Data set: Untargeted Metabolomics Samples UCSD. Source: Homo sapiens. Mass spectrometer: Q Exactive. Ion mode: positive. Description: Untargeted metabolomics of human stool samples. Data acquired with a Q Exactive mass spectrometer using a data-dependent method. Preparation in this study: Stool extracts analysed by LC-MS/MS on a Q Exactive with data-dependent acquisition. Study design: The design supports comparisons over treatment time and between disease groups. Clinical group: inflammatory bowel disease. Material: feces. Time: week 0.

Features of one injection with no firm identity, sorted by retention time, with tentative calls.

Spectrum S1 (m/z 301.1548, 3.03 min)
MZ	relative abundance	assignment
122.0603	120	C7H8NO+
124.0761	146	C7H10NO+
137.0601	187	C8H9O2+
153.0185	885
171.0290	230
177.0550	832	C10H9O3+
179.0341	170
180.1022	999	C10H14NO2+
255.1129	523	C15H15N2O2+ (loss of C2H6O)
256.0969	272	C15H14NO3+ (loss of C2H7N)
Call: Tentative composition C17H21N2O3+. Estimated probability 0.55.

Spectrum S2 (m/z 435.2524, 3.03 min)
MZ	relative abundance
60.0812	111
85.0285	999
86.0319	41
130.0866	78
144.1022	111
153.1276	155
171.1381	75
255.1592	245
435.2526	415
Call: Ranked ion formulas (unconfirmed): C20H39N2O6S+ 0.67. Top candidate: [M+H]+ of C20H38N2O6S. Assuming C20H39N2O6S+: main product ions: 255.1592 C14H23O4+, 171.1381 C10H19O2+, 153.1276 C10H17O+, 144.1022 C7H14NO2+, 130.0866 C6H12NO2+, 85.0285 C4H5O2+, 60.0812 C3H10N+. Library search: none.

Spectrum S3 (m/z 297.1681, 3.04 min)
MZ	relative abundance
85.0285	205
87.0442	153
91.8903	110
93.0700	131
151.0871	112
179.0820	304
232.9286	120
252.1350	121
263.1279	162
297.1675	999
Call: Fragments with one fitting formula: 151.0871 C8H11N2O+, 93.0700 C7H9+, 87.0442 C4H7O2+, 85.0285 C4H5O2+. Formula: undetermined. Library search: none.

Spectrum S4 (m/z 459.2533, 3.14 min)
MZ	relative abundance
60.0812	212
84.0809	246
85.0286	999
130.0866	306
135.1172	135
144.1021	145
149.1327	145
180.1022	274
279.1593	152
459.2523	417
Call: Fragments with one fitting formula: 149.1327 C11H17+, 144.1021 C7H14NO2+, 135.1172 C10H15+, 130.0866 C6H12NO2+, 85.0286 C4H5O2+, 84.0809 C5H10N+, 60.0812 C3H10N+. Commonly read as 85.0286 (the acylcarnitine marker), 84.0809 (lysine or pipecolate immonium), though other structures fit. Ranked ion formulas (unconfirmed): C22H39N2O6S+ 0.30. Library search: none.

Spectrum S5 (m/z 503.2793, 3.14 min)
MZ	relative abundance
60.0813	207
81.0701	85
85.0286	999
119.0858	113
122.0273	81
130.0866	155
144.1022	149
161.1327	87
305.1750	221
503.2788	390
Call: Fragments with one fitting formula: 161.1327 C12H17+, 144.1022 C7H14NO2+, 130.0866 C6H12NO2+, 119.0858 C9H11+, 85.0286 C4H5O2+, 81.0701 C6H9+, 60.0813 C3H10N+. Commonly read as 85.0286 (the acylcarnitine marker), though other structures fit. Ranked ion formulas (unconfirmed): C24H43N2O7S+ 0.21. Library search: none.

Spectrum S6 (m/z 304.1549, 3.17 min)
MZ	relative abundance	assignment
84.0809	84	C5H10N+
95.0857	101	C7H11+
124.0761	246	C7H10NO+
137.0600	140	C8H9O2+
180.1023	845	C10H14NO2+
181.1057	206
203.0708	999	C12H11O3+
204.0742	135
230.0815	68	C13H12NO3+ (loss of C4H10O)
304.1545	395	C17H22NO4+ precursor
Call: Ion C17H22NO4+, likely [M+H]+ of C17H21NO4; structure open. Estimated probability 0.78.

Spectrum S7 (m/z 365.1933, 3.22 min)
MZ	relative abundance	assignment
84.0810	999	C5H10N+
123.0807	748	C8H11O+
130.0866	197	C6H12NO2+
171.0841	493	C9H15OS+
180.1022	332	C10H14NO2+
219.0875	838	C10H19OS2+
254.1575	292	C14H24NOS+
301.1550	158
317.1899	261	C15H29N2O3S+ (loss of CH4S)
365.1931	810	C16H33N2O3S2+ precursor
Call: Ion C16H33N2O3S2+, likely [M+H]+ of C16H32N2O3S2; structure open. A better scan would help confirm this. Estimated probability 0.72.
Possible structures for C16H32N2O3S2 [M+H]+ (probability): CSCCC(CCCCC(=O)NCCCCC(N)C(=O)O)SC (in silico) (13%) | none of these (87%)

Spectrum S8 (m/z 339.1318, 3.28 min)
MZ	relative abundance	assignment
124.0760	171	C7H10NO+
202.0842	72	C10H13NNaO2+
217.0712	999	C10H12NNaO3+•
311.1369	41	C16H20N2NaO3+ (loss of CO)
323.1373	51
339.1318	739	C17H20N2NaO4+ precursor
Call: Ion C17H20N2NaO4+, likely [M+Na]+ of C17H20N2O4; structure open. Another ion of the same compound would help confirm this. Estimated probability 0.80.

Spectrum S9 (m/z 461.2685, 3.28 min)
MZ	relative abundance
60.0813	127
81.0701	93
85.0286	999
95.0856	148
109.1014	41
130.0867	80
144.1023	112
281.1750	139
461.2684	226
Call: Ranked ion formulas (unconfirmed): C22H41N2O6S+ 0.58. Assuming C22H41N2O6S+: assigned ions: 281.1750 C16H25O4+, 144.1023 C7H14NO2+, 130.0867 C6H12NO2+, 109.1014 C8H13+, 95.0856 C7H11+, 85.0286 C4H5O2+, 81.0701 C6H9+, 60.0813 C3H10N+. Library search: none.

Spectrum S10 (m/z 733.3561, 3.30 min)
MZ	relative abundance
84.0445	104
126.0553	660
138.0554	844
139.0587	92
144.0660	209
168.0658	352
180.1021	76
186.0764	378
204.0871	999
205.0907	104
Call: Fragments with one fitting formula: 168.0658 C8H10NO3+, 144.0660 C6H10NO3+, 138.0554 C7H8NO2+, 126.0553 C6H8NO2+, 84.0445 C4H6NO+. Formula: undetermined. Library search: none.

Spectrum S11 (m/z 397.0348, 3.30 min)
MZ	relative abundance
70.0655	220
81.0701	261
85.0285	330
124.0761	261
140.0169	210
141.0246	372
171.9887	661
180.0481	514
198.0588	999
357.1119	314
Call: Fragments with one fitting formula: 124.0761 C7H10NO+, 85.0285 C4H5O2+, 81.0701 C6H9+, 70.0655 C4H8N+. Commonly read as 70.0655 (proline immonium), though other structures fit. Ranked ion formulas (unconfirmed): C15H13N2O9S+ 0.27. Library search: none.

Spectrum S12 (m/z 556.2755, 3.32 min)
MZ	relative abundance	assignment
85.0286	377	C4H5O2+
89.0598	999	C4H9O2+
95.0493	230	C6H7O+
107.0857	273	C8H11+
133.0864	362	C6H13O3+
137.0966	335	C9H13O+
161.0962	530	C11H13O+
165.0913	440	C10H13O2+
327.1956	662	C21H27O3+
345.2063	251	C21H29O4+
Call: Tentative composition C27H42NO11+. Estimated probability 0.53.

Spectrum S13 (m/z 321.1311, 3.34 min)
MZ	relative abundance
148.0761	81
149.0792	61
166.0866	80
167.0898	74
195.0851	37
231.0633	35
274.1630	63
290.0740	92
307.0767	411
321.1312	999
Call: Formula: undetermined. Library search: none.

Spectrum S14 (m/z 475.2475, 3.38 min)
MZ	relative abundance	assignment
60.0812	175	C3H10N+
85.0286	999	C4H5O2+
122.0273	198	C3H8NO2S+
123.1170	119	C9H15+
130.0866	170	C6H12NO2+
151.1120	131	C10H15O+
164.0377	113	C5H10NO3S+
169.1226	98	C10H17O2+
253.1436	285	C14H21O4+
475.2476	369	C22H39N2O7S+ precursor
Call: Ion C22H39N2O7S+, likely [M+H]+ of C22H38N2O7S; structure open. Estimated probability 0.79.
Possible structures for C22H38N2O7S [M+H]+ (probability): CCCCCC=CC(CC(=O)OC(CC(=O)[O-])C[N+](C)(C)C)SCC(NC(C)=O)C(=O)O (in silico) (15%) | none of these (85%)

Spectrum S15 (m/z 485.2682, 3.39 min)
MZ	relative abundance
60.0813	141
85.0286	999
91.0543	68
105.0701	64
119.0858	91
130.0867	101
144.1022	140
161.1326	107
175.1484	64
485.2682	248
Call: Fragments with one fitting formula: 161.1326 C12H17+, 144.1022 C7H14NO2+, 130.0867 C6H12NO2+, 119.0858 C9H11+, 105.0701 C8H9+, 91.0543 C7H7+, 85.0286 C4H5O2+, 60.0813 C3H10N+. Commonly read as 85.0286 (the acylcarnitine marker), though other structures fit. Ranked ion formulas (unconfirmed): C24H41N2O6S+ 0.31. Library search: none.

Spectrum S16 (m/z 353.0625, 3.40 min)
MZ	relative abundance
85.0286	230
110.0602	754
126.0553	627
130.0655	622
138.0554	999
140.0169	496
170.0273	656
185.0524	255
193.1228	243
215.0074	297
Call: Ranked ion formulas (unconfirmed): C15H17N2O4S2+ 0.74. Top candidate: [M+H]+ of C15H16N2O4S2. Assuming C15H17N2O4S2+: fragment formulas: 193.1228 C12H17O2+, 170.0273 C7H8NO2S+, 140.0169 C6H6NOS+, 138.0554 C7H8NO2+, 130.0655 C9H8N+, 126.0553 C6H8NO2+, 110.0602 C6H8NO+, 85.0286 C4H5O2+. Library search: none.

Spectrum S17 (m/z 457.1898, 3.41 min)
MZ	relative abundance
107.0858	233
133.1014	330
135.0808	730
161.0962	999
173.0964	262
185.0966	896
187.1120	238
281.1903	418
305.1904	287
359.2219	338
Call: Fragments with one fitting formula: 135.0808 C9H11O+, 133.1014 C10H13+, 107.0858 C8H11+. Formula: undetermined. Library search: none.

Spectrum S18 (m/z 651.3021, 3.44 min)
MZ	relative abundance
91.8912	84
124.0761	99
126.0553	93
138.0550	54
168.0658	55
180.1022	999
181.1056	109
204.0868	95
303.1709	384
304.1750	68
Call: Fragments with one fitting formula: 168.0658 C8H10NO3+, 126.0553 C6H8NO2+, 124.0761 C7H10NO+. Formula: undetermined. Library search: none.

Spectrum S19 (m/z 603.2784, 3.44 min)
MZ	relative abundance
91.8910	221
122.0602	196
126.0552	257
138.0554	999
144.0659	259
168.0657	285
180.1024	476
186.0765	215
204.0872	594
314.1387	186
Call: Fragments with one fitting formula: 168.0657 C8H10NO3+, 144.0659 C6H10NO3+, 138.0554 C7H8NO2+, 126.0552 C6H8NO2+, 122.0602 C7H8NO+. Formula: undetermined. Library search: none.

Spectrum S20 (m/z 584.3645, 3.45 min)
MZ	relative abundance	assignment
81.0701	610	C6H9+
85.0286	915	C4H5O2+
91.0390	444	C3H7O3+
93.0548	716	C3H9O3+
123.1171	552	C9H15+
127.0393	357	C6H7O3+
145.0498	896	C6H9O4+
163.0601	351	C6H11O5+
195.1383	364	C12H19O2+
277.2166	999	C18H29O2+
Call: Ion C27H54NO12+, likely [M+NH4]+ of C27H50O12; structure open. Estimated probability 0.72.

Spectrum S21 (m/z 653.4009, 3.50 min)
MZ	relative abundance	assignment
84.0445	118	C4H6NO+
126.0553	635	C6H8NO2+
127.0588	57
138.0554	999	C7H8NO2+
139.0587	69
144.0659	162	C6H10NO3+
168.0657	272	C8H10NO3+
186.0765	308	C8H12NO4+
204.0870	931	C8H14NO5+
205.0906	67
Call: Tentatively CC(=O)NC1C(OC2CCC3(C)C(C2)CC(O)C2C3CCC3(C)C(C(C)CCC(=O)NCC(=O)O)CCC23)OC(CO)C(O)C1O or a related isomer (C34H56N2O10, [M+H]+). Class: Steroids and steroid derivatives. Estimated probability 0.50.
Possible structures for C34H56N2O10 [M+H]+ (probability): CC(=O)NC1C(OC2CC3CC(O)CCC3(C)C3CCC4(C)C(C(C)CCC(=O)NCC(=O)O)CCC4C23)OC(CO)C(O)C1O (30%) | CC(=O)NC1C(OC2CCC3(C)C(C2)CC(O)C2C3CCC3(C)C(C(C)CCC(=O)NCC(=O)O)CCC23)OC(CO)C(O)C1O (20%) | none of these (50%)

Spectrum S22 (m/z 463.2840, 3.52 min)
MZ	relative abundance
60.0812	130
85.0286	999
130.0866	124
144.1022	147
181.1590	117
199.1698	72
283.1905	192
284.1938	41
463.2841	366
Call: Fragments with one fitting formula: 144.1022 C7H14NO2+, 130.0866 C6H12NO2+, 85.0286 C4H5O2+, 60.0812 C3H10N+. Commonly read as 85.0286 (the acylcarnitine marker), though other structures fit. Formula: undetermined. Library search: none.

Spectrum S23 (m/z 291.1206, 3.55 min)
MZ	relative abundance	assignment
69.0703	159	C5H9+
81.0701	267	C6H9+
85.0286	628	C4H5O2+
93.0699	194	C7H9+
95.0858	253	C7H11+
135.1173	220	C10H15+
153.1276	381	C10H17O+
166.0865	717
190.0865	217
291.1205	999	C14H20NaO5+ precursor
Call: Tentative composition C14H20NaO5+. Estimated probability 0.53.

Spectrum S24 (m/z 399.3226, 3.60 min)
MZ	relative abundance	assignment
60.0812	130	C3H10N+
69.0702	129	C5H9+
72.0811	148	C4H10N+
81.0701	183	C6H9+
85.0285	372	C4H5O2+
95.0856	151	C7H11+
180.1022	144	C10H14NO2+
218.1178	131	C13H16NO2+
236.1282	265
278.1389	999
Call: Tentative composition C22H43N2O4+. Another ion of the same compound would help confirm this. Estimated probability 0.80.

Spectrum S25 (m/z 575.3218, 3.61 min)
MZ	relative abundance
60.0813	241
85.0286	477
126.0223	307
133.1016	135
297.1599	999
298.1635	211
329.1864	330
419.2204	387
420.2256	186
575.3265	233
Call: Fragments with one fitting formula: 133.1016 C10H13+, 85.0286 C4H5O2+, 60.0813 C3H10N+. Commonly read as 85.0286 (the acylcarnitine marker), though other structures fit. Formula: undetermined. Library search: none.

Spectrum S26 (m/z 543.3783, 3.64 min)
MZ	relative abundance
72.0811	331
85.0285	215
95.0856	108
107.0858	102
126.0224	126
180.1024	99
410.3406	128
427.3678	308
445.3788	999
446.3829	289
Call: Fragments with one fitting formula: 107.0858 C8H11+, 95.0856 C7H11+, 85.0285 C4H5O2+, 72.0811 C4H10N+. Formula: undetermined. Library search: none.

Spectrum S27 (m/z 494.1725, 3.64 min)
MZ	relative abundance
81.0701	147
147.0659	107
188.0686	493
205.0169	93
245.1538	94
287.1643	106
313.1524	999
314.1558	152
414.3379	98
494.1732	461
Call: Fragments with one fitting formula: 81.0701 C6H9+. Formula: undetermined. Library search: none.

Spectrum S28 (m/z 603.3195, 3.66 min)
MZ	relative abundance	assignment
134.0968	98	C9H12N+
164.0707	78	C9H10NO2+
180.1023	372	C10H14NO2+
255.1495	257	C16H19N2O+
285.1236	66	C16H17N2O3+
301.1551	154	C17H21N2O3+
303.1342	96	C16H19N2O4+
315.1341	97	C17H19N2O4+
357.1812	999	C20H25N2O4+
358.1843	289
Call: Ion C34H43N4O6+, likely [M+H]+ of C34H42N4O6; structure open. Class: Tetrapyrroles and derivatives. Estimated probability 0.76.

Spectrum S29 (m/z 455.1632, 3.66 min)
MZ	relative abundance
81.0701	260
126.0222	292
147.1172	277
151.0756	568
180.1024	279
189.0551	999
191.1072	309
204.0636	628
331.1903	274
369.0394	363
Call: Fragments with one fitting formula: 147.1172 C11H15+, 81.0701 C6H9+. Formula: undetermined. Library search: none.

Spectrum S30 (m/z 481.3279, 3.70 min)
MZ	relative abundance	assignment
104.1071	558	C5H14NO+
130.0655	228	C9H8N+
166.0866	298	C9H12NO2+
180.1022	156	C10H14NO2+
184.0737	173	C9H12O4+•
190.0866	162	C11H12NO2+
295.1446	131
331.1653	225
359.1603	999
360.1636	152
Call: Ion C26H45N2O6+, likely [M+NH4]+ of C26H41NO6; structure open. A better scan would help confirm this. Estimated probability 0.77.
Possible structures for C26H41NO6 [M+NH4]+ (probability): 7-oxo-glycodeoxycholate, CC(CCC(=O)NCC(=O)O)C1CCC2C3C(=O)CC4CC(O)CCC4(C)C3CC(O)C12C (23%) | none of these (77%)

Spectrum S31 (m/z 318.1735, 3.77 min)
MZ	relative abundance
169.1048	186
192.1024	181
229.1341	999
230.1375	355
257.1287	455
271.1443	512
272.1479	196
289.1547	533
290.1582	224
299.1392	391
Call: The ion is C15H28NO4S+. A better scan would help confirm this. Much of the strong signal is not assigned to this ion.

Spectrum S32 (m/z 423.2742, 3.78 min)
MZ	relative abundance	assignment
81.0701	190	C6H9+
95.0856	122	C7H11+
169.1014	272	C13H13+
211.1484	174	C16H19+
277.2164	155	C18H29O2+
333.2215	150	C24H29O+ (loss of H10O5)
351.2320	999	C24H31O2+ (loss of H8O4)
352.2354	307
369.2426	384	C24H33O3+ (loss of 3 H2O)
387.2531	185	C24H35O4+ (loss of 2 H2O)
Call: Ion C24H39O6+, likely [M+H]+ of C24H38O6; structure open. Class: Steroids and steroid derivatives. Estimated probability 0.89.
Possible structures for C24H38O6 [M+H]+ (probability): CC(CCC(=O)O)C1CCC2C3C(O)CC4CC(O)CCC4(C)C3C(=O)C(O)C12C (23%) | CC(CCC(=O)O)C1CCC2C3C(=O)C(O)C4CC(O)CCC4(C)C3CC(O)C12C (14%) | CC(CCC(=O)O)C1CCC2C3C(O)CC4CC(O)CCC4(C)C3(O)CC(=O)C12C (4%) | none of these (59%)

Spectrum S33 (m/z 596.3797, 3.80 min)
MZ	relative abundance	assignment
84.0447	153	C4H6NO+
126.0553	533	C6H8NO2+
138.0554	999	C7H8NO2+
144.0656	198	C6H10NO3+
162.1125	387	C7H16NO3+
168.0657	317	C8H10NO3+
186.0766	331	C8H12NO4+
204.0871	973	C8H14NO5+
342.1194	136	C15H20NO8+
471.1761	220
Call: Tentatively CC(=O)NC1C(OC2CC3C4CCC(C(C)CCC(=O)O)C4(C)CCC3C3(C)CCC(O)CC23)OC(CO)C(O)C1O or a related isomer (C32H53NO9, [M+H]+). Class: Steroids and steroid derivatives. Estimated probability 0.52.
Possible structures for C32H53NO9 [M+H]+ (probability): CC(=O)NC1C(OC2CC3C4CCC(C(C)CCC(=O)O)C4(C)CCC3C3(C)CCC(O)CC23)OC(CO)C(O)C1O (11%) | CC(=O)NC1C(OC2CCC3(C)C(C2)CC(O)C2C3CCC3(C)C(C(C)CCC(=O)O)CCC23)OC(CO)C(O)C1O (8%) | CC(=O)NC1C(OC2CC3CC(O)CCC3(C)C3CCC4(C)C(C(C)CCC(=O)O)CCC4C23)OC(CO)C(O)C1O (5%) | CC(=O)NC1C(OC2CCC3(C)C(CCC4C3CC(O)C3(C)C(C(C)CCC(=O)O)CCC43)C2)OC(CO)C(O)C1O (5%) | CC(=O)NC1C(OC2CCC3(C)C(C2)C(O)CC2C4CCC(C(C)CCC(=O)O)C4(C)CCC23)OC(CO)C(O)C1O (4%) | none of these (67%)

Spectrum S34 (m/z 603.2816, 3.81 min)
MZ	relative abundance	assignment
134.0967	167	C9H12N+
180.1022	999	C10H14NO2+
255.1488	161	C16H19N2O+
285.1238	142	C16H17N2O3+
297.1237	275	C17H17N2O3+
299.1395	284	C17H19N2O3+
301.1547	204	C17H21N2O3+
303.1702	196	C17H23N2O3+
478.1970	200	C26H28N3O6+
480.2125	142	C26H30N3O6+
Call: Ion C33H39N4O7+, likely [M+H]+ of C33H38N4O7; structure open. Class: Tetrapyrroles and derivatives. Estimated probability 0.73.
